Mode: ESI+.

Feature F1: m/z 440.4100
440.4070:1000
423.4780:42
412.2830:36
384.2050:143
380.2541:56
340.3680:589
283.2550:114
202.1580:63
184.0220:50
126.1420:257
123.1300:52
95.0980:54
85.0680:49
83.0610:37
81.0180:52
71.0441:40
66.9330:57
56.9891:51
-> Best ion formula, uncertain: C27H54NO3+. (p = 0.61). tR 1092 s.
Peak formulas, by exact mass: 202.1580 C14H20N+ | 440.4070 precursor

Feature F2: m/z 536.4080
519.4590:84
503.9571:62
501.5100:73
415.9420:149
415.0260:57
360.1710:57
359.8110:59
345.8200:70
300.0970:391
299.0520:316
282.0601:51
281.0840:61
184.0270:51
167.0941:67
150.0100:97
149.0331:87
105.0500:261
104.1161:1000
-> Ion formula C28H59NO6P+; adduct and structure open. A better scan would help confirm this. Some main peaks are unassigned, so the spectrum may be mixed. tR 1092 s.

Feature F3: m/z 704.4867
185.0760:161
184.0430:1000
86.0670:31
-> Best ion formula, uncertain: C37H71NO9P+. Likely class: Glycerophospholipids. A better scan would help confirm this. (p = 0.78). tR 1092 s.

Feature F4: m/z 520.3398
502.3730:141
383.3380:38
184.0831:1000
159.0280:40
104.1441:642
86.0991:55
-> Ion formula C26H51NO7P+; adduct and structure open. A better scan would help confirm this. tR 1092 s.

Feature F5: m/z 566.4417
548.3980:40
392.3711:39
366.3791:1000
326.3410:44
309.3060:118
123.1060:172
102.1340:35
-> Best ion formula, uncertain: C33H60NO6+. A better scan would help confirm this. tR 1093 s.

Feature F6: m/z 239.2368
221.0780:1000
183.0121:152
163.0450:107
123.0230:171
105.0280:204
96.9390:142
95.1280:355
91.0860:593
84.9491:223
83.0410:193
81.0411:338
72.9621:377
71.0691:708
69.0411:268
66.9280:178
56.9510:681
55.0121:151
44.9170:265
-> Ion formula C16H31O+; adduct and structure open. A better scan would help confirm this. Some main peaks are unassigned, so the spectrum may be mixed. tR 1093 s.

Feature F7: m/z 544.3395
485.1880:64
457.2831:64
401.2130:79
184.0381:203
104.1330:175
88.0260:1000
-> Best ion formula, uncertain: C26H52NNaO7P+. This ion alone may not settle the call. Some main peaks are unassigned, so the spectrum may be mixed. tR 1093 s.

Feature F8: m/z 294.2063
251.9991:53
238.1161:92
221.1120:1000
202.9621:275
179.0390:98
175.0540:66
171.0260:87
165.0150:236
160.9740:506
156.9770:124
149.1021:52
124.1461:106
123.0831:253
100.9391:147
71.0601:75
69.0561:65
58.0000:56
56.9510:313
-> Best ion formula, uncertain: C17H28NO3+. Some main peaks are unassigned, so the spectrum may be mixed. tR 1093 s.

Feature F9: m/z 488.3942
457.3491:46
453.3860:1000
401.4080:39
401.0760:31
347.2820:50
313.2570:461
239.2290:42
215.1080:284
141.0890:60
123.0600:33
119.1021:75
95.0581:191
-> Ion formula C27H54NO6+; adduct and structure open. A better scan would help confirm this. tR 1094 s.

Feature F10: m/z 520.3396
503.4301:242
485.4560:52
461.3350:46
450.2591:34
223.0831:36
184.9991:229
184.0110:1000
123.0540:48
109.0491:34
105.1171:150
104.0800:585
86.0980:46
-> Best ion formula, uncertain: C26H51NO7P+. A better scan would help confirm this. Some main peaks are unassigned, so the spectrum may be mixed. tR 1094 s.

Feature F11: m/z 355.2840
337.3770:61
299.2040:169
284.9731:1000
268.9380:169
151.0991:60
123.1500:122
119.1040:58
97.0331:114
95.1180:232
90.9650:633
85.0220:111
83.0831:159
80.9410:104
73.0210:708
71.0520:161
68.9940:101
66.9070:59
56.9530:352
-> Ion formula C21H39O4+; adduct and structure open. A better scan would help confirm this. Some main peaks are unassigned, so the spectrum may be mixed. tR 1094 s.

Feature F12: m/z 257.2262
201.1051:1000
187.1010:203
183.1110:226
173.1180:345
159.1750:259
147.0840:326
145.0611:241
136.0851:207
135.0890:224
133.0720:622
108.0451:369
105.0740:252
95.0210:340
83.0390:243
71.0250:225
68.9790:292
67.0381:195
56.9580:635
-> Unknown. tR 1094 s.

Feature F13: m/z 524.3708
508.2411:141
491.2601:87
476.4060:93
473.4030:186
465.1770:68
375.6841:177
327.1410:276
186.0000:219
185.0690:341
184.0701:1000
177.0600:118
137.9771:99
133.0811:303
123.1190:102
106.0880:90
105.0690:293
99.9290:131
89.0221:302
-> Best ion formula, uncertain: C26H55NO7P+. tR 1094 s.

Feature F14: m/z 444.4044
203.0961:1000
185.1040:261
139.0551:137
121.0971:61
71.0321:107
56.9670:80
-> Ion formula C26H54NO4+; adduct and structure open. A better scan would help confirm this. tR 1095 s.

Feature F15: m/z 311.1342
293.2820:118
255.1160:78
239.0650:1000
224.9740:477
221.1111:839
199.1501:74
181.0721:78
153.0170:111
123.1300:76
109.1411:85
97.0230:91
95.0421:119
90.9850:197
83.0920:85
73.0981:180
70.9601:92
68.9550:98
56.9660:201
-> Reads as siloxane background ion. A better scan would help confirm this. (p = 0.93). tR 1095 s.

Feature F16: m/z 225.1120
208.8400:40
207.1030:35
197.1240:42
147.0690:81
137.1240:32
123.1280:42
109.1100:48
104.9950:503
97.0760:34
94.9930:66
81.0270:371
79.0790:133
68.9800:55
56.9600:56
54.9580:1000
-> Ion formula C12H17O4+; adduct and structure open. A better scan would help confirm this. tR 1096 s.

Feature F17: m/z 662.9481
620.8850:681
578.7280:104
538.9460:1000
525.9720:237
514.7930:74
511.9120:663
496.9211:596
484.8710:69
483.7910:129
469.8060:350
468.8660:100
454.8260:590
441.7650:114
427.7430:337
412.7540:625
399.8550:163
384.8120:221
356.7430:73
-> Reads as inorganic or metal-containing ion. (p = 0.65). tR 1096 s.

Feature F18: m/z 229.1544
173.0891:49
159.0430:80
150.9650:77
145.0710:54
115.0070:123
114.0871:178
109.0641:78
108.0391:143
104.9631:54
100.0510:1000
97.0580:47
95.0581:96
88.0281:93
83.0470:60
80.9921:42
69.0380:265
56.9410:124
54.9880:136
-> Best ion formula, uncertain: C11H21N2O3+. A better scan would help confirm this. (p = 0.79). tR 1096 s.
Peak formulas, by exact mass: 109.0641 C7H9O+ (loss of C4H12N2O2)

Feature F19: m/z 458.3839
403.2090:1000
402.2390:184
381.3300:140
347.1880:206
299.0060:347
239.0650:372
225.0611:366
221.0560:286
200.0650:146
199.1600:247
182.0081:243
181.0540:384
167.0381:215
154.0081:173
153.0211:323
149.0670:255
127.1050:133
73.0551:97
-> Ion formula C26H52NO5+; adduct and structure open. A better scan would help confirm this. Some main peaks are unassigned, so the spectrum may be mixed. tR 1096 s.

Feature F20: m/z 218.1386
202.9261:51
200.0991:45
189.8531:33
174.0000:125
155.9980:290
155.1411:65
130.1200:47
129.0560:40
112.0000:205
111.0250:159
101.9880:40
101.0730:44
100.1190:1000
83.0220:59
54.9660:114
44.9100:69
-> Best ion formula, uncertain: C10H20NO4+. Some main peaks are unassigned, so the spectrum may be mixed. tR 1096 s.

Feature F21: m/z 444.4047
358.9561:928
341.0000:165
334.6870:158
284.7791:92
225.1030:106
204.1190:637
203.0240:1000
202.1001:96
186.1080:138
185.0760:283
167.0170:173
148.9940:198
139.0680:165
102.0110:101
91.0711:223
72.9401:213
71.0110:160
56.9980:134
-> Ion formula C26H54NO4+; adduct and structure open. A better scan would help confirm this. Some main peaks are unassigned, so the spectrum may be mixed. tR 1096 s.

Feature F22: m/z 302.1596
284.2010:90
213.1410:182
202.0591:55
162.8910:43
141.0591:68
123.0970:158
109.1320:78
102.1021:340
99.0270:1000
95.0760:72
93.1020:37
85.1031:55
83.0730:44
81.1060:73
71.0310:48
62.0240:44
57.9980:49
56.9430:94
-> Best ion formula, uncertain: C14H24NO6+. A better scan would help confirm this. tR 1096 s.

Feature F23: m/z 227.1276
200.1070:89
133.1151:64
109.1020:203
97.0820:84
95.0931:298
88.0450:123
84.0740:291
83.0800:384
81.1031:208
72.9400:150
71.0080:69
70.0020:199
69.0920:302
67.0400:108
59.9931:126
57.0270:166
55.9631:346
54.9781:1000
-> Ion formula C12H19O4+; adduct and structure open. A better scan would help confirm this. Some main peaks are unassigned, so the spectrum may be mixed. tR 1096 s.

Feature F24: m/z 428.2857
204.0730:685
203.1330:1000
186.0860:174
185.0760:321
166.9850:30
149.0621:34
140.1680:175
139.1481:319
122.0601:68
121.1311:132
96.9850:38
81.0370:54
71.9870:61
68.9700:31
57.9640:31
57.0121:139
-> Unassigned. tR 1097 s.

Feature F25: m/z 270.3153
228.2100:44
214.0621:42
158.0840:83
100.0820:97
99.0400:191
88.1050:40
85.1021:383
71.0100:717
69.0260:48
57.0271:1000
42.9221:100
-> Best ion formula, uncertain: C18H40N+. tR 1097 s.

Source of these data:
Organism or sample type: Homo sapiens
MS platform: Orbitrap Eclipse
Method: MS/MS in quadrupole linear ion trap
Material: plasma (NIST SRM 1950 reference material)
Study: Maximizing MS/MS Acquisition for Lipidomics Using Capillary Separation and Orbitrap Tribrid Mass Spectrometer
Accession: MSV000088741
